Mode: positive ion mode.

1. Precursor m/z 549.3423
abundant (over 50%)	303.1950 [C19H27O3+]	57.0704 [C4H9+]
less abundant (10 to 50%)	247.1329 [C15H19O3+]	191.0704 [C11H11O3+]
low abundance (up to 10%)	304.1983	359.2583 [C23H35O3+]	387.2534 [C24H35O4+]	331.2627 [C22H35O2+]	289.1794	161.0599	331.1908	173.0599	403.2490	415.2489
What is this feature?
Best ion formula, uncertain: C31H49O8+. Another ion of the same compound would help confirm this. Observed at 5.4 min.

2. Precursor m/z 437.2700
abundant (over 50%)	437.2685 [C28H37O4+ (precursor)]
less abundant (10 to 50%)	57.0704 [C4H9+]
low abundance (up to 10%)	381.2064 [C24H29O4+ (C4H8 lost)]	97.0649 [C6H9O+]	221.1177 [C13H17O3+]	421.2378 [C27H33O4+ (CH4 lost)]	363.1965 [C24H27O3+ (C4H10O lost)]	403.2486	191.1433 [C13H19O+]	409.2739 [C27H37O3+ (CO lost)]	395.2220 [C25H31O4+ (C3H6 lost)]	69.0702 [C5H9+]	58.0738	334.2461
What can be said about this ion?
Best ion formula, uncertain: C28H37O4+. A better scan would help confirm this. Observed at 5.2 min.
Ranked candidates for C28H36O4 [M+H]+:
  Azadirone, CC(=O)OC1CC2C(C)(C)C(=O)C=CC2(C)C2CCC3(C)C(=CCC3c3ccoc3)C12C, p=0.15
  not listed, p=0.85

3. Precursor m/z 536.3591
abundant (over 50%)	57.0704 [C4H9+]	193.1226 [C12H17O2+]
less abundant (10 to 50%)	183.1383 [C11H19O2+]	282.2784 [C18H36NO+]	169.0863 [C9H13O3+]	303.1601 [C18H23O4+]	332.1846 [C19H26NO4+]
low abundance (up to 10%)	261.1128 [C15H17O4+]	184.1416	374.1979	281.2952	59.0609	447.3465 [C28H47O4+ (C2H3NO3 lost)]	299.3050
Which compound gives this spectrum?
Best ion formula, uncertain: C30H50NO7+. A better scan would help confirm this. Observed at 5.3 min.

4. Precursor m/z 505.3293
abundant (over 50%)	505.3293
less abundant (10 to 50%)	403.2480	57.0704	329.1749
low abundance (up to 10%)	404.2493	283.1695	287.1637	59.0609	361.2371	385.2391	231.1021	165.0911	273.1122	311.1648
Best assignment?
Small ions: 59.0609 C2H7N2+, 57.0704 C4H9+. Formula candidates: C28H45N2O6+, score 0.15. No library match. Observed at 5.4 min.

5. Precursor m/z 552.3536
abundant (over 50%)	57.0704 [C4H9+]
less abundant (10 to 50%)	331.1902 [C20H27O4+]	389.2323 [C23H33O5+]	415.2482
low abundance (up to 10%)	371.2202	517.3211	455.2782 [C28H39O5+ (C2H11NO3 lost)]	359.1848	387.2535 [C24H35O4+]	343.2278 [C22H31O3+]	333.1697 [C19H25O5+]	473.2889 [C28H41O6+ (C2H9NO2 lost)]	447.3474 [C28H47O4+]	277.1068
Which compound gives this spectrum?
Best ion formula, uncertain: C30H50NO8+. Another ion of the same compound would help confirm this. Observed at 5.3 min.

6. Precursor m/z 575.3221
abundant (over 50%)	57.0704 [C4H9+]	101.0711
less abundant (10 to 50%)	80.9481	59.0609
low abundance (up to 10%)	179.1067 [C11H15O2+]	463.9966	572.8989	357.3384
What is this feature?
The ion is C32H47O9+. A better scan would help confirm this. Observed at 5.3 min.

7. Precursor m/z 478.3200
abundant (over 50%)	57.0704 [C4H9+]
less abundant (10 to 50%)	373.2381 [C23H33O4+]	317.1746 [C19H25O4+]	289.1795 [C18H25O3+]
low abundance (up to 10%)	233.1171 [C14H17O3+]	205.1228 [C13H17O2+]	237.1852 [C15H25O2+]	374.2411	271.1700 [C18H23O2+]	303.1594 [C18H23O4+]	261.1846 [C17H25O2+]	359.2229	447.3485	80.9482
What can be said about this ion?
C27H44NO6+; most likely C27H40O6 as [M+NH4]+. No structure assigned. Observed at 5.3 min.

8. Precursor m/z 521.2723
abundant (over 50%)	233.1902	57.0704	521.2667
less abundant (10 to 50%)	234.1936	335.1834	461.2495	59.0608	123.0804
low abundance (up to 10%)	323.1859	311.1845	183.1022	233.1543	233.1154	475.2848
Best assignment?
Mass differences fit C2H4O2 to 461.2495. Small ions: 59.0608 C2H7N2+, 57.0704 C4H9+. Formula candidates: C24H37N6O7+, score 0.08. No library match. Observed at 5.2 min.

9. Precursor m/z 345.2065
abundant (over 50%)	57.0704 [C4H9+]	313.1795 [C20H25O3+ (CH4O lost)]
less abundant (10 to 50%)	345.2061 [C21H29O4+ (precursor)]	97.0650 [C6H9O+]	233.1178 [C14H17O3+]	187.1120 [C13H15O+]	299.2368	259.1332 [C16H19O3+ (C5H10O lost)]	289.1794 [C18H25O3+ (C3H4O lost)]	257.1175 [C16H17O3+ (C5H12O lost)]	243.1737 [C17H23O+]	317.2119 [C20H29O3+ (CO lost)]	261.1473	219.1395
Which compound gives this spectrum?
C21H29O4+; most likely C21H28O4 as [M+H]+. No structure assigned. Observed at 5.3 min.

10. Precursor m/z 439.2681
abundant (over 50%)	57.0704 [C4H9+]
less abundant (10 to 50%)	305.1748 [C18H25O4+]	233.1532 [C15H21O2+]
low abundance (up to 10%)	127.0752 [C7H11O2+]	205.1219 [C13H17O2+]	265.1790 [C16H25O3+]	275.1638 [C17H23O3+]	361.2384 [C22H33O4+ (C2H6O3 lost)]	89.0599	249.1843 [C16H25O2+]	407.2433 [C23H35O6+ (CH4O lost)]	193.1227 [C12H17O2+]	323.1862 [C18H27O5+]	155.0707 [C8H11O3+]
Which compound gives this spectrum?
Best ion formula, uncertain: C24H39O7+. Observed at 5.2 min.

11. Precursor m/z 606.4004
abundant (over 50%)	193.1227 [C12H17O2+]	57.0704 [C4H9+]	606.4025 [C34H56NO8+ (precursor)]	101.0711
less abundant (10 to 50%)	492.4057 [C30H54NO4+]	169.0862 [C9H13O3+]	59.0608	543.3340 [C32H47O7+ (C2H9NO lost)]	317.1738 [C19H25O4+]	211.0965 [C11H15O4+]	303.1584 [C18H23O4+]	301.1795 [C19H25O3+]	315.1956 [C20H27O3+]
low abundance (up to 10%)	273.1847 [C18H25O2+]
Best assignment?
Best ion formula, uncertain: C34H56NO8+. Observed at 5.4 min.

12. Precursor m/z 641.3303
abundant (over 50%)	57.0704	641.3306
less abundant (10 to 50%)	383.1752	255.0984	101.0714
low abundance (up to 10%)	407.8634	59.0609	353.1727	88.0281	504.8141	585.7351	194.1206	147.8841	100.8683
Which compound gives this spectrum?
Small ions: 101.0714 C4H9N2O+, 59.0609 C2H7N2+, 57.0704 C4H9+. No formula scored well. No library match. Observed at 5.2 min.

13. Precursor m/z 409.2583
abundant (over 50%)	57.0704 [C4H9+]
less abundant (10 to 50%)	181.1225 [C11H17O2+]	151.1118 [C10H15O+]
low abundance (up to 10%)	265.1797 [C16H25O3+]	351.2160 [C20H31O5+ (C3H6O lost)]	219.1758 [C15H23O+]	169.0860 [C9H13O3+]	80.9483	209.1171	121.1012	238.1555	223.1329	307.1903	127.0758
What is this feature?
Best ion formula, uncertain: C23H37O6+. Observed at 5.2 min.

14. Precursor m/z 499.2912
abundant (over 50%)	57.0704 [C4H9+]
less abundant (10 to 50%)	311.1849 [C17H27O5+]	323.1861 [C18H27O5+]	407.2439 [C23H35O6+ (C3H8O3 lost)]	127.0754 [C7H11O2+]	209.1174 [C12H17O3+]
low abundance (up to 10%)	439.2693 [C24H39O7+ (C2H4O2 lost)]	141.1274 [C9H17O+]	265.1800 [C16H25O3+]	253.1436 [C14H21O4+]	293.1745 [C17H25O4+]	147.1168 [C11H15+]	155.0702 [C8H11O3+]	211.1332 [C12H19O3+]
Identity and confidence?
Best ion formula, uncertain: C26H43O9+. Observed at 5.2 min.

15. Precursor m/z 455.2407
abundant (over 50%)	395.2198 [C23H32NaO4+ (C2H4O2 lost)]	57.0704 [C4H9+]
less abundant (10 to 50%)	373.2379 [C23H33O4+ (C2H3NaO2 lost)]	317.1747 [C19H25O4+]	289.1801 [C18H25O3+]	455.2389 [C25H36NaO6+ (precursor)]	396.2228
low abundance (up to 10%)	233.1171 [C14H17O3+]	205.1228 [C13H17O2+]	271.1705 [C18H23O2+]	261.1848	374.2424	297.2213	58.0738
What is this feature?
Best ion formula, uncertain: C25H36NaO6+. Another ion of the same compound would help confirm this. Observed at 5.3 min.

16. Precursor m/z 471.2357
abundant (over 50%)	246.1229 [C13H19NaO3+•]
less abundant (10 to 50%)	231.0996 [C12H16NaO3+]	57.0704 [C4H9+]
low abundance (up to 10%)	247.1251	291.1591 [C17H23O4+]	415.1728	292.1621	447.3420	181.0869	80.9483	175.9299	167.1080	452.2742	223.2243
Annotation?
Best ion formula, uncertain: C25H36NaO7+. Another ion of the same compound would help confirm this. Observed at 5.0 min.

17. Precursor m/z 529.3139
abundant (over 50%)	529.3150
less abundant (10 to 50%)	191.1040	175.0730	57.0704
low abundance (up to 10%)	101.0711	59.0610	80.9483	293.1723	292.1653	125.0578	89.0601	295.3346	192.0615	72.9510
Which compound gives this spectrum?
Small ions: 101.0711 C4H9N2O+, 89.0601 C4H9O2+, 59.0610 C2H7N2+, 57.0704 C4H9+. No formula scored well. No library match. Observed at 5.3 min.

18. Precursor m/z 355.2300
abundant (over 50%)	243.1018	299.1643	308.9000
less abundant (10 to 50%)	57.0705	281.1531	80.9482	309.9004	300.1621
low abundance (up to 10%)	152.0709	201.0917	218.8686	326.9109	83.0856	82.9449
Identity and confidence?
Small ions: 152.0709 C8H10NO2+, 83.0856 C6H11+, 57.0705 C4H9+. No formula scored well. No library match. Observed at 5.3 min.

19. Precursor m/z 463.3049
abundant (over 50%)	57.0704 [C4H9+]
less abundant (10 to 50%)	373.2743 [C24H37O3+ (C3H6O3 lost)]	305.1743 [C18H25O4+]	343.2268 [C22H31O3+]	374.2778	205.0862 [C12H13O3+]	261.1487 [C16H21O3+]
low abundance (up to 10%)	233.1899 [C16H25O+]	167.1069 [C10H15O2+]	427.2862 [C27H39O4+ (2 H2O lost)]	361.2390 [C22H33O4+]	317.2109 [C20H29O3+]	175.1116 [C12H15O+]	299.1999 [C20H27O2+]
Annotation?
Best ion formula, uncertain: C27H43O6+. Observed at 5.2 min.

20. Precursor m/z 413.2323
abundant (over 50%)	343.1545 [C20H23O5+ (C5H10 lost)]	325.1434 [C20H21O4+ (C5H12O lost)]	413.2322 [C25H33O5+ (precursor)]
less abundant (10 to 50%)	57.0704 [C4H9+]	287.0912 [C16H15O5+]
low abundance (up to 10%)	344.1578	326.1462	356.1859	313.1797 [C20H25O3+]	301.1069 [C17H17O5+]	269.0807 [C16H13O4+]	357.1719	225.0915	337.2154
Identity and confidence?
C25H33O5+; most likely C25H32O5 as [M+H]+. No structure assigned. Observed at 5.2 min.

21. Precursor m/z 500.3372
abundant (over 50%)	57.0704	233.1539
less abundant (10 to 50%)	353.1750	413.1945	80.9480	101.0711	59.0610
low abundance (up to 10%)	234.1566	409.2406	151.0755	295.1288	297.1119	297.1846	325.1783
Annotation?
Small ions: 101.0711 C4H9N2O+, 59.0610 C2H7N2+, 57.0704 C4H9+. No formula scored well. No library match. Observed at 5.3 min.

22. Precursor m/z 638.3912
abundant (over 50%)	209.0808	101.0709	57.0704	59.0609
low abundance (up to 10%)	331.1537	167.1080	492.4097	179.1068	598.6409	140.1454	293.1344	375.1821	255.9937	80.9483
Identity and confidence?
Small ions: 101.0709 C4H9N2O+, 59.0609 C2H7N2+, 57.0704 C4H9+. No formula scored well. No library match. Observed at 5.3 min.

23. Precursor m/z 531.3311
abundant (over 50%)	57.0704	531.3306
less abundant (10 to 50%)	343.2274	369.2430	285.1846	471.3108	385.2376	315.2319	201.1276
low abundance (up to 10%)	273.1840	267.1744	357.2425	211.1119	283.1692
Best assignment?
Mass differences fit C2H4O2 to 471.3108. Formula candidates: C31H47O7+, score 0.78. The first would be C31H46O7 as [M+H]+. Assuming C31H47O7+: fragment formulas: 471.3108 C29H43O5+, 385.2376 C24H33O4+, 369.2430 C24H33O3+, 357.2425 C23H33O3+, 343.2274 C22H31O3+, 315.2319 C21H31O2+, 285.1846 C19H25O2+, 283.1692 C19H23O2+, 273.1840 C18H25O2+, 267.1744 C19H23O+, 211.1119 C15H15O+, 201.1276 C14H17O+, 57.0704 C4H9+. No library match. Observed at 5.1 min.

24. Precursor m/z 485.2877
abundant (over 50%)	485.2878 [C27H42NaO6+ (precursor)]
less abundant (10 to 50%)	57.0704 [C4H9+]
low abundance (up to 10%)	315.1564 [C17H24NaO4+]	287.1606 [C16H24NaO3+]	443.2415 [C24H36NaO6+ (C3H6 lost)]	245.1510 [C14H22NaO2+]	233.1538 [C15H21O2+]	89.0597	259.1670 [C15H24NaO2+]	261.1476	444.2436	439.3217	467.2778 [C27H40NaO5+ (H2O lost)]	101.0712
Annotation?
Best ion formula, uncertain: C27H42NaO6+. Another ion of the same compound would help confirm this. Observed at 5.2 min.

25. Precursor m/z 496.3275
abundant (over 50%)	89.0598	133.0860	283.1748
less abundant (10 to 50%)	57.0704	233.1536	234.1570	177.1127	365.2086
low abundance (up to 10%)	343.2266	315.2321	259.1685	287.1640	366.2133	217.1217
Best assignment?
Small ions: 89.0598 C4H9O2+, 57.0704 C4H9+. No formula scored well. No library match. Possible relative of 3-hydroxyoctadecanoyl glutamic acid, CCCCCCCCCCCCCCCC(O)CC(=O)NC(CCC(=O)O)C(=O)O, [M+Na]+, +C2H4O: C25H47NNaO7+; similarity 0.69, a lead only. Observed at 5.3 min.

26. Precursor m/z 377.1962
abundant (over 50%)	57.0704 [C4H9+]
less abundant (10 to 50%)	344.2303	205.1229 [C13H17O2+]	345.2356	89.0598
low abundance (up to 10%)	133.0864	195.1233 [C8H19O5+]	317.1751 [C19H25O4+ (C2H4O2 lost)]	163.1124 [C11H15O+]	343.2271	293.1758	177.1276	377.1937 [C21H29O6+ (precursor)]	58.0738
Identity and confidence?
Best ion formula, uncertain: C21H29O6+. Observed at 5.2 min.

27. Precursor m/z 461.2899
abundant (over 50%)	57.0704 [C4H9+]	317.1725
less abundant (10 to 50%)	371.2593 [C24H35O3+ (C3H6O3 lost)]	413.2325 [C25H33O5+ (C2H8O lost)]	259.1329 [C16H19O3+]	315.1955 [C20H27O3+]	233.1901 [C16H25O+]	372.2621	401.2294	221.1539 [C14H21O2+]	167.1072 [C10H15O2+]	203.0704 [C12H11O3+]	247.0963 [C14H15O4+]
low abundance (up to 10%)	316.1996
Which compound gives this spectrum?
Best ion formula, uncertain: C27H41O6+. Observed at 5.2 min.

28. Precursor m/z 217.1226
abundant (over 50%)	161.0600 [C10H9O2+ (C4H8 lost)]	57.0704 [C4H9+]	217.1234 [C14H17O2+ (precursor)]	80.9480
less abundant (10 to 50%)	153.9375	135.9264	151.9381	90.9768
low abundance (up to 10%)	155.0706	69.0703 [C5H9+]	71.0857 [C5H11+]	128.9511	162.8270	138.8251
Annotation?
Best ion formula, uncertain: C14H17O2+. May be an in-source fragment. Observed at 5.1 min.

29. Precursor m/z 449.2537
abundant (over 50%)	233.1903 [C16H25O+]
less abundant (10 to 50%)	234.1936	345.2431	57.0704 [C4H9+]	346.2464
low abundance (up to 10%)	345.2055	187.1125	217.1589	317.2116	447.3487	315.1953	233.1178	371.2590	299.2350
Annotation?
Tentatively 2-[2-(2-tetradecoxyethoxy)ethoxy]ethyl hydrogen sulfate, CCCCCCCCCCCCCCOCCOCCOCCOS(=O)(=O)O or a related isomer (C20H42O7S, [M+Na]+). A better scan would help confirm this. Observed at 5.3 min.
Ranked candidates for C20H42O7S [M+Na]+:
  2-[2-(2-tetradecoxyethoxy)ethoxy]ethyl hydrogen sulfate, CCCCCCCCCCCCCCOCCOCCOCCOS(=O)(=O)O, p=0.62
  not listed, p=0.38

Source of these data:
Source given for the study: environmental samples
MS platform: Q Exactive
Preparation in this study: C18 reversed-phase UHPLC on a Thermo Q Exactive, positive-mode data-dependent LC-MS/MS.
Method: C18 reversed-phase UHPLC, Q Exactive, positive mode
Dataset: EMP 500 Metabolomics
